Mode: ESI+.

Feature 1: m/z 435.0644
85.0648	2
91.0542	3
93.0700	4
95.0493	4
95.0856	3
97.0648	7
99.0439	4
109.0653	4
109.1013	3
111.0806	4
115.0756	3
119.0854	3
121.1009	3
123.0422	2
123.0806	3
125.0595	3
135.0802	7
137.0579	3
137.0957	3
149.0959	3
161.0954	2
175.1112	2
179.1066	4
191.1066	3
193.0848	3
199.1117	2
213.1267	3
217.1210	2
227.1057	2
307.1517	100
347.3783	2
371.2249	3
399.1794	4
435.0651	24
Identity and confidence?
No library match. No formula scored well. Low-mass fragments fit 135.0802 C9H11O+, 97.0648 C6H9O+. Observed at 516 s.

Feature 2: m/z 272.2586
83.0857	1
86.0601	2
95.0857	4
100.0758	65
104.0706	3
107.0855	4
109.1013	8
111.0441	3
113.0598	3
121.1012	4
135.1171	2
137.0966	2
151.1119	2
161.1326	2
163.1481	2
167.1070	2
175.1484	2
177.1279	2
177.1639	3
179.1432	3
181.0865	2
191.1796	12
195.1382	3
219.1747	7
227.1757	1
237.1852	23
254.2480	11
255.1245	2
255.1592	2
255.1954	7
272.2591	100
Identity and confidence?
Likely formula C16H33NO2 ([M+H]+, ion C16H34NO2+). Observed at 557 s.
Peak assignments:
95.0857 C7H11+
100.0758 C5H10NO+
104.0706 C4H10NO2+
107.0855 C8H11+
109.1013 C8H13+
113.0598 C6H9O2+
121.1012 C9H13+
177.1639 C13H21+ (loss of C3H13NO2)
191.1796 C14H23+ (loss of C2H11NO2)
254.2480 C16H32NO+ (loss of H2O)
272.2591 C16H34NO2+ (precursor)

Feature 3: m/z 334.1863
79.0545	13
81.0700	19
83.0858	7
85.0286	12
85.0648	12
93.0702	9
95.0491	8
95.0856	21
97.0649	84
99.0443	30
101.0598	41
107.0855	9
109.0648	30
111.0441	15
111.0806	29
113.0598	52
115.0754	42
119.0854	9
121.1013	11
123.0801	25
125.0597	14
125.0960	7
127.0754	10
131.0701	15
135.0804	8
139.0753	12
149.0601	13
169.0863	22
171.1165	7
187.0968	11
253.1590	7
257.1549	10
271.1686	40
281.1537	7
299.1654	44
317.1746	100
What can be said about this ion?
Ion formula probably C15H28NO7+. Observed at 551 s.
Peak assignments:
79.0545 C6H7+
81.0700 C6H9+
83.0858 C6H11+
85.0286 C4H5O2+
85.0648 C5H9O+
93.0702 C7H9+
95.0491 C6H7O+
95.0856 C7H11+
97.0649 C6H9O+
99.0443 C5H7O2+
101.0598 C5H9O2+
107.0855 C8H11+
109.0648 C7H9O+
111.0441 C6H7O2+
111.0806 C7H11O+
113.0598 C6H9O2+
115.0754 C6H11O2+
119.0854 C9H11+
121.1013 C9H13+
125.0597 C7H9O2+
125.0960 C8H13O+
127.0754 C7H11O2+
131.0701 C6H11O3+
135.0804 C9H11O+
139.0753 C8H11O2+
149.0601 C9H9O2+
169.0863 C9H13O3+
171.1165 C13H15+
187.0968 C9H15O4+

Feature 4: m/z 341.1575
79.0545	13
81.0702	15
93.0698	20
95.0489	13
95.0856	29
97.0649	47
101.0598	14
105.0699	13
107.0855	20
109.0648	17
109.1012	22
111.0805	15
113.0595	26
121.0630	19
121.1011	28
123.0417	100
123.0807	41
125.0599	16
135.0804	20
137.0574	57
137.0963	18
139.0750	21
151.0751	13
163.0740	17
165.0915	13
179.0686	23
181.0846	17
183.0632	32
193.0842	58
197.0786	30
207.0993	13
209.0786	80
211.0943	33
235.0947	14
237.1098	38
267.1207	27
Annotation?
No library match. Formula candidates: C15H26NaO7+, score 0.27. Low-mass fragments fit 165.0915 C10H13O2+, 137.0963 C9H13O+, 135.0804 C9H11O+, 125.0599 C7H9O2+, 121.1011 C9H13+, 113.0595 C6H9O2+, 111.0805 C7H11O+, 109.1012 C8H13+, 109.0648 C7H9O+, 107.0855 C8H11+, 105.0699 C8H9+, 101.0598 C5H9O2+, 97.0649 C6H9O+, 95.0856 C7H11+, 95.0489 C6H7O+, 93.0698 C7H9+, 81.0702 C6H9+, 79.0545 C6H7+. Observed at 535 s.

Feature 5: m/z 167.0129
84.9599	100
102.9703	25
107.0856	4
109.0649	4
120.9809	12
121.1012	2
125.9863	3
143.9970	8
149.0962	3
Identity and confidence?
Reads as inorganic or metal-containing ion. Observed at 547 s.

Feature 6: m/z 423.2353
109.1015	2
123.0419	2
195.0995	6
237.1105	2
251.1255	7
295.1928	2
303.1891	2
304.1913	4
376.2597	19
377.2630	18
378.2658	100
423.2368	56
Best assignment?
Likely formula C21H36O7 ([M+Na]+, ion C21H36NaO7+). Some main peaks are unassigned, so the spectrum may be mixed. Observed at 566 s.

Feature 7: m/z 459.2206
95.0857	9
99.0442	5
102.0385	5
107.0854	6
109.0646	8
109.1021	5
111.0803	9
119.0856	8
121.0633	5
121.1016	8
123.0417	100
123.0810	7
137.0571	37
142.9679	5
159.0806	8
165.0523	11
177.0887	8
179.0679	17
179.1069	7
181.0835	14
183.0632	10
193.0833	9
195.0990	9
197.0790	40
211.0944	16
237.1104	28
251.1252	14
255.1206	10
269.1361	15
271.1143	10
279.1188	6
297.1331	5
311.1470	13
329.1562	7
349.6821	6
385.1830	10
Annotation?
Probably not a sample metabolite as such: magnesium adduct ion, MgC16H38N3O8Cl+. Observed at 524 s.

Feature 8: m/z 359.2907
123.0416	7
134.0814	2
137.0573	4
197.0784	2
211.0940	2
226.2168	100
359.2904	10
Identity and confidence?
Likely formula C19H38N2O4 ([M+H]+, ion C19H39N2O4+). Observed at 542 s.
Possible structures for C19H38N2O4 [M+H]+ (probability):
CCCCCCCCCCCC(=O)NCCN(CCO)CCC(=O)O, p=0.19
CCCCCCCCCCCC(=O)NCCN(CCO)C(C)C(=O)O, p=0.06
none of these, p=0.75
Peak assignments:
226.2168 C14H28NO+
359.2904 C19H39N2O4+ (precursor)

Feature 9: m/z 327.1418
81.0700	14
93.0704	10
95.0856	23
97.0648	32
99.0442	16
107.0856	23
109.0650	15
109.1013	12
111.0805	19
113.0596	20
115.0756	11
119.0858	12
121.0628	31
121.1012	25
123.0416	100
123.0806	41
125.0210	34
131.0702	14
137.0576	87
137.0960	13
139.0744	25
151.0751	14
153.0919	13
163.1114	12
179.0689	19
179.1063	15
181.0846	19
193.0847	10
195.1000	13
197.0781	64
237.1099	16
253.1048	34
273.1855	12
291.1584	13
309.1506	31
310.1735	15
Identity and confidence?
Likely formula C14H24O7 ([M+Na]+, ion C14H24NaO7+). This scan alone may not settle the call. Observed at 519 s.
Peak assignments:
81.0700 C6H9+
93.0704 C7H9+
95.0856 C7H11+
97.0648 C6H9O+
99.0442 C5H7O2+
107.0856 C8H11+
109.0650 C7H9O+
109.1013 C8H13+
111.0805 C7H11O+
113.0596 C6H9O2+
115.0756 C6H11O2+
119.0858 C9H11+
121.0628 C6H10NaO+
121.1012 C9H13+
123.0416 C5H8NaO2+
125.0210 C4H6NaO3+
131.0702 C6H11O3+
137.0576 C6H10NaO2+
137.0960 C9H13O+
151.0751 C9H11O2+
153.0919 C9H13O2+
163.1114 C11H15O+
179.0689 C8H12NaO3+
179.1063 C11H15O2+
181.0846 C8H14NaO3+
193.0847 C9H14NaO3+
195.1000 C9H16NaO3+
197.0781 C8H14NaO4+
237.1099 C11H18NaO4+ (loss of C3H6O3)
253.1048 C11H18NaO5+ (loss of C3H6O2)

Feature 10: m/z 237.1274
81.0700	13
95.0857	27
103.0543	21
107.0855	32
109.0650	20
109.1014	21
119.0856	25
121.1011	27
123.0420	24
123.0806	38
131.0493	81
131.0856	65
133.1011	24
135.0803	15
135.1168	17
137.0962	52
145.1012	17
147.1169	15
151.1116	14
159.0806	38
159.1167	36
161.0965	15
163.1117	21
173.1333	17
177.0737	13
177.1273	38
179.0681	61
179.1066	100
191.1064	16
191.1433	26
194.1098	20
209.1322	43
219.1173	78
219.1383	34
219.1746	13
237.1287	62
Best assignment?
Likely formula C17H16O ([M+H]+, ion C17H17O+). Observed at 532 s.
Peak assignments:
81.0700 C6H9+
95.0857 C7H11+
103.0543 C8H7+
107.0855 C8H11+
109.0650 C7H9O+
119.0856 C9H11+
121.1011 C9H13+
131.0493 C9H7O+
131.0856 C10H11+
133.1011 C10H13+
135.0803 C9H11O+
137.0962 C9H13O+
145.1012 C11H13+ (loss of C6H4O)
159.0806 C11H11O+ (loss of C6H6)
161.0965 C11H13O+ (loss of C6H4)
194.1098 C15H14+•
209.1322 C16H17+ (loss of CO)
219.1173 C17H15+ (loss of H2O)
237.1287 C17H17O+ (precursor)

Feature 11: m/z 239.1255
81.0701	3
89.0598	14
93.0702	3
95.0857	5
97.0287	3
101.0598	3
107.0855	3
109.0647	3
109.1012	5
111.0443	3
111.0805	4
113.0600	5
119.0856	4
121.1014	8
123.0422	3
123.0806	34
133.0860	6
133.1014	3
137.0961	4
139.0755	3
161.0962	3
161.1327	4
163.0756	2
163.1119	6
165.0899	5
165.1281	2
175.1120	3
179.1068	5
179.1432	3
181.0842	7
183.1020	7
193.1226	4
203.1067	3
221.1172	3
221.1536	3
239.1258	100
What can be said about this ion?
Likely formula C11H20O4 ([M+Na]+, ion C11H20NaO4+). This scan alone may not settle the call. Observed at 555 s.
Peak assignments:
81.0701 C6H9+
89.0598 C4H9O2+
93.0702 C7H9+
95.0857 C7H11+
97.0287 C5H5O2+
101.0598 C5H9O2+
107.0855 C8H11+
109.0647 C7H9O+
109.1012 C8H13+
111.0443 C6H7O2+
111.0805 C7H11O+
113.0600 C6H9O2+
119.0856 C9H11+
121.1014 C9H13+
123.0422 C5H8NaO2+
133.0860 C6H13O3+
133.1014 C10H13+
137.0961 C9H13O+
139.0755 C8H11O2+
161.0962 C11H13O+ (loss of H7NaO3)
163.1119 C11H15O+ (loss of H5NaO3)
165.1281 C11H17O+ (loss of H3NaO3)
179.1068 C11H15O2+ (loss of H5NaO2)
181.0842 C8H14NaO3+ (loss of C3H6O)
183.1020 C10H15O3+ (loss of CH5NaO)
239.1258 C11H20NaO4+ (precursor)

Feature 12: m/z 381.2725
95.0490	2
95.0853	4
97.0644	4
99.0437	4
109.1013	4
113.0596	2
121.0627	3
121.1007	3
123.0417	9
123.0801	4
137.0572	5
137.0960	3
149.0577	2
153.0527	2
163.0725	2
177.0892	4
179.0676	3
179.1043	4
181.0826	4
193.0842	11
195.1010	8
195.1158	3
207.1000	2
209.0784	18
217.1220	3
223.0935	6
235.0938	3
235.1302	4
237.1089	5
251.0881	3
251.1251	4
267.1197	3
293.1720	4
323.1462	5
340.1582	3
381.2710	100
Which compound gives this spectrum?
Ion formula probably C19H38N2NaO4+. Observed at 543 s.
Peak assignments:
95.0490 C6H7O+
95.0853 C7H11+
97.0644 C6H9O+
99.0437 C5H7O2+
109.1013 C8H13+
113.0596 C6H9O2+
121.0627 C6H10NaO+
121.1007 C9H13+
123.0417 C5H8NaO2+
137.0572 C6H10NaO2+
137.0960 C9H13O+
149.0577 C7H10NaO2+
153.0527 C6H10NaO3+
163.0725 C8H12NaO2+
177.0892 C9H14NaO2+
179.0676 C8H12NaO3+
179.1043 C9H16NaO2+
193.0842 C9H14NaO3+
195.1010 C11H15O3+
207.1000 C10H16NaO3+
209.0784 C9H14NaO4+
223.0935 C10H16NaO4+
235.1302 C12H20NaO3+
251.1251 C12H20NaO4+
293.1720 C15H26NaO4+ (loss of C4H12N2)
381.2710 C19H38N2NaO4+ (precursor)

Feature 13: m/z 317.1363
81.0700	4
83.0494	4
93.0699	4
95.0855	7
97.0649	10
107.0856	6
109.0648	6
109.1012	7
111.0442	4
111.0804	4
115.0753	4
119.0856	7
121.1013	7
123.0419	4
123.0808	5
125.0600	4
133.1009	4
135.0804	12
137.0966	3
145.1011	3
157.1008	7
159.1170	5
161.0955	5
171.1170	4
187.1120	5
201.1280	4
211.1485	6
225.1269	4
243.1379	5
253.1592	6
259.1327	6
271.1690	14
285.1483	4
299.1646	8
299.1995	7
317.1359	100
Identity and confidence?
Ion formula probably C16H22NaO5+. The call may need more than this one scan. Observed at 554 s.
Peak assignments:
81.0700 C6H9+
83.0494 C5H7O+
93.0699 C7H9+
95.0855 C7H11+
97.0649 C6H9O+
107.0856 C8H11+
109.0648 C7H9O+
109.1012 C8H13+
111.0442 C6H7O2+
111.0804 C7H11O+
115.0753 C6H11O2+
119.0856 C9H11+
121.1013 C9H13+
123.0419 C5H8NaO2+
125.0600 C7H9O2+
133.1009 C10H13+
135.0804 C9H11O+
137.0966 C9H13O+
145.1011 C11H13+
157.1008 C12H13+
159.1170 C12H15+
161.0955 C11H13O+
171.1170 C13H15+
187.1120 C13H15O+
201.1280 C14H17O+
225.1269 C16H17O+ (loss of H5NaO4)
243.1379 C16H19O2+ (loss of H3NaO3)
259.1327 C16H19O3+ (loss of H3NaO2)
317.1359 C16H22NaO5+ (precursor)

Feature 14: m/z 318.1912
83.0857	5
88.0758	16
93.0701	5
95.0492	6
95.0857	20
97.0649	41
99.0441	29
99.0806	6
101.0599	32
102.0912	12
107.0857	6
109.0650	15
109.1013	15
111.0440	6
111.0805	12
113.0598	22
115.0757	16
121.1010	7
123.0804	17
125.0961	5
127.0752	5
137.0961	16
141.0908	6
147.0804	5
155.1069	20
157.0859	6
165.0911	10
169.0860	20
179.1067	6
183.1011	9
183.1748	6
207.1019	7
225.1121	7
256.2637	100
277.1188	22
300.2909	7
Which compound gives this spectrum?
Likely formula C15H24O6 ([M+NH4]+, ion C15H28NO6+). This scan alone may not settle the call. Observed at 532 s.
Peak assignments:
83.0857 C6H11+
93.0701 C7H9+
95.0492 C6H7O+
95.0857 C7H11+
97.0649 C6H9O+
99.0441 C5H7O2+
99.0806 C6H11O+
101.0599 C5H9O2+
107.0857 C8H11+
109.0650 C7H9O+
109.1013 C8H13+
111.0440 C6H7O2+
111.0805 C7H11O+
113.0598 C6H9O2+
115.0757 C6H11O2+
121.1010 C9H13+
125.0961 C8H13O+
127.0752 C7H11O2+
137.0961 C9H13O+
141.0908 C8H13O2+
147.0804 C10H11O+
155.1069 C9H15O2+
157.0859 C8H13O3+
165.0911 C10H13O2+
169.0860 C9H13O3+
183.1011 C10H15O3+
183.1748 C12H23O+
207.1019 C12H15O3+
225.1121 C12H17O4+ (loss of C3H11NO2)

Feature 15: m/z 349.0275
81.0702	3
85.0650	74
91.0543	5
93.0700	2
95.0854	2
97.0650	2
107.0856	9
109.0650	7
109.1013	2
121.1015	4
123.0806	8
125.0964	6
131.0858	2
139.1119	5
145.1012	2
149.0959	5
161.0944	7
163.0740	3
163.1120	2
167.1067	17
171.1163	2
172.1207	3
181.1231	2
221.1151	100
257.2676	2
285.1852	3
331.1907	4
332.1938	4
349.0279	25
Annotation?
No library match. No formula scored well. Low-mass fragments fit 125.0964 C8H13O+, 109.0650 C7H9O+, 107.0856 C8H11+, 85.0650 C5H9O+. Observed at 548 s.

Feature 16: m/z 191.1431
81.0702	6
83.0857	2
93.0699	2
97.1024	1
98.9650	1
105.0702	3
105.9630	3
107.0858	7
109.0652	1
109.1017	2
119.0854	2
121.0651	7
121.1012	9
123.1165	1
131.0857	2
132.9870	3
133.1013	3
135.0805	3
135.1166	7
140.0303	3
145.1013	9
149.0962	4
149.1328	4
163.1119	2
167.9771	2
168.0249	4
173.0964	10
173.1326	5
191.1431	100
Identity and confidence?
The ion is C13H19O+. Observed at 556 s.
Peak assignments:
81.0702 C6H9+
83.0857 C6H11+
93.0699 C7H9+ (loss of C6H10O)
105.0702 C8H9+ (loss of C5H10O)
107.0858 C8H11+ (loss of C5H8O)
109.0652 C7H9O+ (loss of C6H10)
109.1017 C8H13+ (loss of C5H6O)
119.0854 C9H11+ (loss of C4H8O)
121.0651 C8H9O+ (loss of C5H10)
121.1012 C9H13+ (loss of C4H6O)
123.1165 C9H15+ (loss of C4H4O)
131.0857 C10H11+ (loss of C3H8O)
133.1013 C10H13+ (loss of C3H6O)
135.0805 C9H11O+ (loss of C4H8)
135.1166 C10H15+ (loss of C3H4O)
145.1013 C11H13+ (loss of C2H6O)
149.0962 C10H13O+ (loss of C3H6)
149.1328 C11H17+ (loss of C2H2O)
163.1119 C11H15O+ (loss of C2H4)
173.1326 C13H17+ (loss of H2O)
191.1431 C13H19O+ (precursor)

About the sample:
Source given for the study: environmental samples
Acquired on: Q Exactive
Preparation in this study: Seawater filtered (0.2 um Sterivex), acidified to pH 2, extracted on PPL cartridges, eluted with methanol; analysed by UHPLC-Q Exactive orbitrap LC-MS/MS.
Study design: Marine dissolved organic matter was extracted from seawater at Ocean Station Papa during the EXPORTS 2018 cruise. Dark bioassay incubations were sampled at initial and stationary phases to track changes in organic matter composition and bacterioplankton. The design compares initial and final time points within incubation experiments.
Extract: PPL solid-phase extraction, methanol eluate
Time: initial
Setting: dark incubation experiment
Material: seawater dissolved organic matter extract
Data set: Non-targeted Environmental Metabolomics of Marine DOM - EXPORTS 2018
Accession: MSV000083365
